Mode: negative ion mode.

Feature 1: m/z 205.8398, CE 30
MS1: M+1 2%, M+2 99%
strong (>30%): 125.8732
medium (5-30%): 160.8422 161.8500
Likely inorganic or metal-containing ion. (p = 0.80). It comes off at 460 s.

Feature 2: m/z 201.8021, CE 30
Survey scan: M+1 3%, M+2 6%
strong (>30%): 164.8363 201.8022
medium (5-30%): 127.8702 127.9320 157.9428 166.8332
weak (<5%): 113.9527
Likely inorganic or metal-containing ion. (p = 0.80). It comes off at 460 s.

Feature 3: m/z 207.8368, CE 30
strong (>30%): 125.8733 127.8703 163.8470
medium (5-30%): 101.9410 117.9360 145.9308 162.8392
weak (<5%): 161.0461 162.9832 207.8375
Likely inorganic or metal-containing ion. (p = 0.80). It comes off at 460 s.

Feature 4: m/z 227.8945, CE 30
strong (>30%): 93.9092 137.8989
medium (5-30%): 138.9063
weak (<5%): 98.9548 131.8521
Likely inorganic or metal-containing ion. (p = 0.80). It comes off at 460 s.

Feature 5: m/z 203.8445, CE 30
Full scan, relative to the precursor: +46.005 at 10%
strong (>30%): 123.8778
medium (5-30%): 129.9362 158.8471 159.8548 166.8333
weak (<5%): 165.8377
Likely inorganic or metal-containing ion. (p = 0.80). It comes off at 460 s.

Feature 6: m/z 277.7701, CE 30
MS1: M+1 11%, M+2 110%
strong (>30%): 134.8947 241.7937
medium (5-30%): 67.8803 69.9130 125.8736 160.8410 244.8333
Likely inorganic or metal-containing ion. A better scan would help confirm this. (p = 0.78). It comes off at 460 s.

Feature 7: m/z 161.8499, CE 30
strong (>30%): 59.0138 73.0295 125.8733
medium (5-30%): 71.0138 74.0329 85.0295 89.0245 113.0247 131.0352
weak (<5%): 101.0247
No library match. No formula scored well. Precursor loses HCl to 125.8733. It comes off at 460 s.

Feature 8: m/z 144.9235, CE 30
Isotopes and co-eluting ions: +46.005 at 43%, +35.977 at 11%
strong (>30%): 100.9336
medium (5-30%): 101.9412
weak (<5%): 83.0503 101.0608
Likely inorganic or metal-containing ion. (p = 0.80). It comes off at 460 s.

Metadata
Organism: Lacticaseibacillus casei
Mass spectrometer: Thermo Orbitrap Exploris 120
Genotype: evolved strain
Time: 2 hours
Dose: 1.5 mM
Medium: MRS
Material: bacterial cells
Treatment: hydrogen peroxide oxidative stress
Method: negative ion mode, reversed phase
Project: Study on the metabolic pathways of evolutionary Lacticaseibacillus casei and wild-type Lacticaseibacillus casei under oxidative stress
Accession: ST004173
